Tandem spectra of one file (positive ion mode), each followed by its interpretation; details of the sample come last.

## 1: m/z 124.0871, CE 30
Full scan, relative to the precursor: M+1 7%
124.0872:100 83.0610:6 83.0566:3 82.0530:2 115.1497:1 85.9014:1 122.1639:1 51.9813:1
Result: The ion is C6H10N3+. RT = 1435 s

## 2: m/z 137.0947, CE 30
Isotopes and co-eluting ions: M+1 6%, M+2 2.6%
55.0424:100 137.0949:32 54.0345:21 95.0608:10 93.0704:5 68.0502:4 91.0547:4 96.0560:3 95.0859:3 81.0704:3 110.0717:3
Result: Low-mass fragments fit 95.0608 C5H7N2+. RT = 1435 s

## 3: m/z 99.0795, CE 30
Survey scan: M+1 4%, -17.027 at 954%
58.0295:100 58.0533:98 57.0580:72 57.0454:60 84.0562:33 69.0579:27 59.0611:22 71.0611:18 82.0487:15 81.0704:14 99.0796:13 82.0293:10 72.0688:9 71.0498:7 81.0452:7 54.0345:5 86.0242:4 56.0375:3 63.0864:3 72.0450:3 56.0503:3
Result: Low-mass fragments fit 81.0704 C6H9+, 71.0611 C3H7N2+, 71.0498 C4H7O+, 59.0611 C2H7N2+, 57.0454 C2H5N2+, 54.0345 C3H4N+. RT = 1438 s

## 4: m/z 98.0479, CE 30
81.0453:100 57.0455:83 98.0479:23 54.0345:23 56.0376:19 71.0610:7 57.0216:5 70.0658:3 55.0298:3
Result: Low-mass fragments fit 81.0453 C4H5N2+, 57.0455 C2H5N2+, 54.0345 C3H4N+. The spectrum may be mixed. RT = 1437 s

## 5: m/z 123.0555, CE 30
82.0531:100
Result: Tentative composition C6H7N2O+. Confidence 0.84. The spectrum may be mixed. RT = 1435 s.
Chance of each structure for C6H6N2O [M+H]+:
- 3-(1H-imidazol-2-yl)prop-1-en-1-one, O=C=CCc1ncc[nH]1: 0.11
- 3-(1H-imidazol-5-yl)prop-1-en-1-one, O=C=CCc1cnc[nH]1: 0.04
- Nicotinamide, NC(=O)c1cccnc1: 0.04
- 2-(1,3-oxazol-5-yl)propanenitrile, CC(C#N)c1cnco1: 0.03
- not listed: 0.78

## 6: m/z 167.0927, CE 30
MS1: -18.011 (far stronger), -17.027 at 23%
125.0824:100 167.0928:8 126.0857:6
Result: C7H11N4O+; most likely C7H10N4O as [M+H]+. No structure assigned. Class: Organonitrogen compounds. Confidence 0.78. RT = 1433 s.
Annotated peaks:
- 125.0824 C5H9N4+ (C2H2O lost)
- 167.0928 C7H11N4O+ (precursor)
Chance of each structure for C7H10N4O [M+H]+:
- CC(=O)Nc1nc(C)nc(C)n1 (in silico): 0.09
- CC(=O)Nc1nnc(C)c(C)n1 (in silico): 0.07
- not listed: 0.84

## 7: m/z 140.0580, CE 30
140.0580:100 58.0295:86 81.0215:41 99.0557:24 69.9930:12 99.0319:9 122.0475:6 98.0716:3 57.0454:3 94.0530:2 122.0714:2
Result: Low-mass fragments fit 99.0557 C4H7N2O+. The spectrum may be mixed. RT = 1433 s

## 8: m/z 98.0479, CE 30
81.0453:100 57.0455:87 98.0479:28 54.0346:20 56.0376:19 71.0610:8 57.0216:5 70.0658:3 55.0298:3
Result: Low-mass fragments fit 81.0453 C4H5N2+, 57.0455 C2H5N2+, 54.0346 C3H4N+. The spectrum may be mixed. RT = 1433 s

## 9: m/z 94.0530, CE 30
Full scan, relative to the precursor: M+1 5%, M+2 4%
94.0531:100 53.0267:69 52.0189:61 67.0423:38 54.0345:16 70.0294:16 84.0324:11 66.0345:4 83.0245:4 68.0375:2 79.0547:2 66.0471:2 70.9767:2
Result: Precursor loses HCN to 67.0423. Low-mass fragments fit 66.0345 C4H4N+, 54.0345 C3H4N+, 52.0189 C3H2N+. RT = 1439 s

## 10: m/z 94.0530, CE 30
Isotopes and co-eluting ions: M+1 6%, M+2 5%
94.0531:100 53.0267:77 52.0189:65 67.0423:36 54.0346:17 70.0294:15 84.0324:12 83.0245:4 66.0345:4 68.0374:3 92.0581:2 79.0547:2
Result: Precursor loses HCN to 67.0423. Low-mass fragments fit 54.0346 C3H4N+, 52.0189 C3H2N+. RT = 1435 s

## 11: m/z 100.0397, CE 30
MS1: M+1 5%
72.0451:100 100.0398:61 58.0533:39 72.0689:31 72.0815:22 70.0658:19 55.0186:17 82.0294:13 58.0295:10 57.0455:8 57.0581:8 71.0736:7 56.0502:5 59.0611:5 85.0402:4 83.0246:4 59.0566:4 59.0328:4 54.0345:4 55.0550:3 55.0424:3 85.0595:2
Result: Tentative composition C4H6NO2+. Confidence 0.67. RT = 1438 s.
Annotated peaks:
- 55.0186 C3H3O+ (CH3NO lost)
- 56.0502 C3H6N+ (CO2 lost)
- 58.0295 C2H4NO+ (C2H2O lost)
- 72.0451 C3H6NO+ (CO lost)
- 82.0294 C4H4NO+ (H2O lost)
- 100.0398 C4H6NO2+ (precursor)
Chance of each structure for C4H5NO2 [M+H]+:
- Succinimide, O=C1CCC(=O)N1: 0.16
- not listed: 0.84

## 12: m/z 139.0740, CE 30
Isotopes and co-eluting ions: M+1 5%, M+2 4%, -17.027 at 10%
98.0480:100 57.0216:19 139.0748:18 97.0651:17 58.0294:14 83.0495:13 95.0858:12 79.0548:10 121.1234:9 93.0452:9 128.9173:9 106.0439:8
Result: Low-mass fragments fit 97.0651 C6H9O+, 95.0858 C7H11+, 93.0452 C5H5N2+, 83.0495 C5H7O+, 79.0548 C6H7+. RT = 1436 s

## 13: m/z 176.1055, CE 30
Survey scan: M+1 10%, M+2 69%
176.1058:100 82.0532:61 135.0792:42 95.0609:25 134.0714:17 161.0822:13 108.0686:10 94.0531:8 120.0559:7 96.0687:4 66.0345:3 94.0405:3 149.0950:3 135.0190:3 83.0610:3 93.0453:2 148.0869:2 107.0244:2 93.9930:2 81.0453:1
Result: Low-mass fragments fit 134.0714 C7H8N3+, 120.0559 C6H6N3+, 66.0345 C4H4N+. RT = 1438 s

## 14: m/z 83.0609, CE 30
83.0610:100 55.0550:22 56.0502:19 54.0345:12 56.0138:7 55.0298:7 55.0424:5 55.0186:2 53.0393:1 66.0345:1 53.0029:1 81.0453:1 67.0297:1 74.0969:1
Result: Tentative composition C4H7N2+. Confidence 0.80. The spectrum may be mixed. RT = 1434 s.
Annotated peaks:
- 54.0345 C3H4N+ (CH3N lost)
- 55.0298 C2H3N2+ (C2H4 lost)
- 56.0502 C3H6N+ (HCN lost)
- 66.0345 C4H4N+ (NH3 lost)
- 83.0610 C4H7N2+ (precursor)
Chance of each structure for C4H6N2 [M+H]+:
- Fomepizole, Cc1cn[nH]c1: 0.31
- propanimidoyl cyanide, CCC(=N)C#N: 0.07
- 4-methylimidazole, Cc1cnc[nH]1: 0.06
- 2-Methylimidazole, Cc1ncc[nH]1: 0.05
- not listed: 0.51

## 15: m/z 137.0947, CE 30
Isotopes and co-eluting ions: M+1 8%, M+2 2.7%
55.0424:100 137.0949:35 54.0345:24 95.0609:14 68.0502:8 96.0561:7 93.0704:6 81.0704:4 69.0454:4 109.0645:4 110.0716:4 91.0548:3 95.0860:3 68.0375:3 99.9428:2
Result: Low-mass fragments fit 95.0609 C5H7N2+, 93.0704 C7H9+, 68.0502 C4H6N+. RT = 1439 s

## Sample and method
Organism: Mus musculus
MS platform: Thermo Q Exactive HF-X Orbitrap
Method: HILIC positive mode
Material: Liver
Treatment: fasting 18 h
Genotype: hepatic Pptc7 knockout
Extract: acetonitrile/methanol/water 4/4/2
Sample: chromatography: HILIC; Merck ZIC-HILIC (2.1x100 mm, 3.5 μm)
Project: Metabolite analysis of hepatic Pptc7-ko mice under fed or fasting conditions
